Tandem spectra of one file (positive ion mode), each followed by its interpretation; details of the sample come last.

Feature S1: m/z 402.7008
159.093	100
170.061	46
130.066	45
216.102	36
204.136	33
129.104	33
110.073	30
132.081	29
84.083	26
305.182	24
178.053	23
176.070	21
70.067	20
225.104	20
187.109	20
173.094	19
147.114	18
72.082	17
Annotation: Low-mass fragments fit 159.093 C10H11N2+, 132.081 C9H10N+, 130.066 C9H8N+, 129.104 C6H13N2O+. Often a marker: 159.093 (tryptophan immonium), 130.066 (indole methylene); isomers are possible. Formula: undetermined. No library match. Eluted at 3.2 min.

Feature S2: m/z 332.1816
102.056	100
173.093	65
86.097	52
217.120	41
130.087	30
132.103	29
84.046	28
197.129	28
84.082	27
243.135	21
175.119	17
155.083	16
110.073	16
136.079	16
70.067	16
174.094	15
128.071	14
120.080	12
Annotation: C14H26N3O6+; most likely C14H25N3O6 as [M+H]+. No structure assigned. (p = 0.81). Eluted at 3.1 min.
Peaks: 243.135 C11H19N2O4+ (loss of C3H7NO2); 217.120 C9H17N2O4+ (loss of C5H9NO2); 197.129 C10H17N2O2+ (loss of C4H9NO4); 173.093 C7H13N2O3+ (loss of C7H13NO3); 155.083 C7H11N2O2+ (loss of C7H15NO4); 132.103 C6H14NO2+; 130.087 C6H12NO2+; 128.071 C6H10NO2+; 110.073 C5H8N3+; 102.056 C4H8NO2+; 86.097 C5H12N+; 84.082 C5H10N+

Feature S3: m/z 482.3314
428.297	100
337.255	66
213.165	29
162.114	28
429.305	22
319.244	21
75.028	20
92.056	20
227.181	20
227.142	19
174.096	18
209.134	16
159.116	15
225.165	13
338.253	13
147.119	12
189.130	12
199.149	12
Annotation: [M+H]+ of C27H47NO4S; best candidate, uncertain: CSCCNC(=O)CCC(C)C1CCC2C3C(O)CC4CC(O)CCC4(C)C3CC(O)C12C. Class: Steroids and steroid derivatives. (p = 0.50). Eluted at 5.8 min.
Peaks: 429.305 C24H45O4S+ (loss of C3H3N); 338.253 C20H36NOS+ (loss of C7H12O3); 337.255 C24H33O+ (loss of C3H15NO3S); 319.244 C24H31+ (loss of C3H17NO4S); 227.181 C17H23+; 225.165 C17H21+; 213.165 C16H21+; 209.134 C16H17+; 199.149 C15H19+; 189.130 C13H17O+; 174.096 C8H16NOS+; 162.114 C7H16NO3+; 147.119 C11H15+
Chance of each structure for C27H47NO4S [M+H]+: CSCCNC(=O)CCC(C)C1CCC2C3C(O)CC4CC(O)CCC4(C)C3CC(O)C12C, p=0.50; CSCCNC(=O)CCC(C)C1CCC2C3C(O)C(O)C4CC(O)CCC4(C)C3CCC12C, p=0.09; something else, p=0.41

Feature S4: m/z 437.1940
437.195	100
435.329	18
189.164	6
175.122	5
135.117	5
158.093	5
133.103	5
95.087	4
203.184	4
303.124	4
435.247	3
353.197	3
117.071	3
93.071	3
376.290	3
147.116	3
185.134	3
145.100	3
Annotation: Ion formula probably C24H30NaO6+. Eluted at 6.2 min.

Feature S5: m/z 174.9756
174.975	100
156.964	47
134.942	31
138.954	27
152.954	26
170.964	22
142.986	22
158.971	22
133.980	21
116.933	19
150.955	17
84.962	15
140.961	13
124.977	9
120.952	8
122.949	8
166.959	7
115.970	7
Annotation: Reads as inorganic or metal-containing ion. (p = 0.80). Eluted at 2.6 min.

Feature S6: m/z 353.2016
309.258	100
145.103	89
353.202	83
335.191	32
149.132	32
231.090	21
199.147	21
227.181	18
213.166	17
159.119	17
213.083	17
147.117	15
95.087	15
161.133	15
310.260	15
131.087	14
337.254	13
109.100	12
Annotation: Low-mass fragments fit 161.133 C12H17+, 159.119 C12H15+, 147.117 C11H15+, 145.103 C11H13+, 131.087 C10H11+, 95.087 C7H11+. Formula: undetermined. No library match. Eluted at 6.0 min.

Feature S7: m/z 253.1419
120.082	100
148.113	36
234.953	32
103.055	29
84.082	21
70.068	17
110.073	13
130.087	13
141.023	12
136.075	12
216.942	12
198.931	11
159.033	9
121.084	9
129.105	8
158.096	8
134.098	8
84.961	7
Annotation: Low-mass fragments fit 148.113 C10H14N+, 134.098 C9H12N+, 120.082 C8H10N+, 84.082 C5H10N+. Often a marker: 120.082 (phenylalanine immonium), 84.082 (lysine or pipecolate immonium); isomers are possible. Formula: undetermined. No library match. Eluted at 2.9 min.

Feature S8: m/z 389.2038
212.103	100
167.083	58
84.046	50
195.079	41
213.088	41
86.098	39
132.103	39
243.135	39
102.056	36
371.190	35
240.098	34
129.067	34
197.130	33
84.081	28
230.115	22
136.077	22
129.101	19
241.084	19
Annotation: Tentatively Glu-Gln-Leu, CC(C)CC(NC(=O)C(CCC(N)=O)NC(=O)C(N)CCC(=O)O)C(=O)O or a related isomer (C16H28N4O7, [M+H]+). (p = 0.51). Eluted at 3.1 min.
Peaks: 243.135 C11H19N2O4+ (loss of C5H10N2O3); 241.084 C10H13N2O5+ (loss of C6H16N2O2); 230.115 C9H16N3O4+ (loss of C7H13NO3); 213.088 C9H13N2O4+ (loss of C7H16N2O3); 212.103 C9H14N3O3+ (loss of C7H15NO4); 197.130 C10H17N2O2+ (loss of C6H12N2O5); 195.079 C9H11N2O3+ (loss of C7H18N2O4); 167.083 C8H11N2O2+; 136.077 C8H10NO+; 132.103 C6H14NO2+; 129.067 C5H9N2O2+; 102.056 C4H8NO2+; 84.081 C5H10N+; 84.046 C4H6NO+
Chance of each structure for C16H28N4O7 [M+H]+: Glu-Gln-Leu, CC(C)CC(NC(=O)C(CCC(N)=O)NC(=O)C(N)CCC(=O)O)C(=O)O, p=0.19; Gln-Glu-Ile, CCC(C)C(NC(=O)C(CCC(=O)O)NC(=O)C(N)CCC(N)=O)C(=O)O, p=0.06; Gln-Glu-Leu, CC(C)CC(NC(=O)C(CCC(=O)O)NC(=O)C(N)CCC(N)=O)C(=O)O, p=0.05; Glu-Gln-Ile, CCC(C)C(NC(=O)C(CCC(N)=O)NC(=O)C(N)CCC(=O)O)C(=O)O, p=0.04; something else, p=0.66

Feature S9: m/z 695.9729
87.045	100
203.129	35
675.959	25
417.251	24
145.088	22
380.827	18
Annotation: Low-mass fragments fit 145.088 C7H13O3+, 87.045 C4H7O2+. Formula: undetermined. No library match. Eluted at 9.7 min.

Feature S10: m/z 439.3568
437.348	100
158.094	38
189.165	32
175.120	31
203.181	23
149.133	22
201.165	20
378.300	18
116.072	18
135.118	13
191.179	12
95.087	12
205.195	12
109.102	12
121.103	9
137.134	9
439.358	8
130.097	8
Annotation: Composition C30H47O2+; not identified further. Some main peaks are unassigned, so the spectrum may be mixed. Eluted at 6.5 min.

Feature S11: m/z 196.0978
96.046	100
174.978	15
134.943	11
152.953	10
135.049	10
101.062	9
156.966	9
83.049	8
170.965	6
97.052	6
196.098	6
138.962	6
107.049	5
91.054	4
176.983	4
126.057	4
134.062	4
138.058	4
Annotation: Composition C10H14NO3+; not identified further. This scan alone may not settle the call. (p = 0.97). Eluted at 0.9 min.
Peaks: 196.098 C10H14NO3+ precursor; 107.049 C7H7O+ (loss of C3H7NO2); 96.046 C5H6NO+ (loss of C5H8O2); 91.054 C7H7+ (loss of C3H7NO3); 83.049 C5H7O+ (loss of C5H7NO2)
Chance of each structure for C10H13NO3 [M+H]+: 1-[5-(hydroxymethyl)oxolan-2-yl]pyridin-4-one, O=c1ccn(C2CCC(CO)O2)cc1, p=0.08; 1-[5-(hydroxymethyl)oxolan-2-yl]pyridin-2-one, O=c1ccccn1C1CCC(CO)O1, p=0.04; something else, p=0.88

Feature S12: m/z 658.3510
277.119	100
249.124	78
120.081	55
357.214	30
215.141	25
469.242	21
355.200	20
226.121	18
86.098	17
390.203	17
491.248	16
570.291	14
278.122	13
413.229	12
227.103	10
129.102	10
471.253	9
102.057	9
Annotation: Low-mass fragments fit 102.057 C4H8NO2+. Formula: undetermined. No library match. Eluted at 3.9 min.

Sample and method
Species: Mus musculus
MS platform: maXis
Preparation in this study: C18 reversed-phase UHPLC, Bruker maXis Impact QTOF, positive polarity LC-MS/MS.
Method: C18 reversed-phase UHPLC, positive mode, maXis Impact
Project: SEED - Role of type I and type II natural killer T (NKT) cells in NASH (Non-alcoholic steatohepatitis)
MassIVE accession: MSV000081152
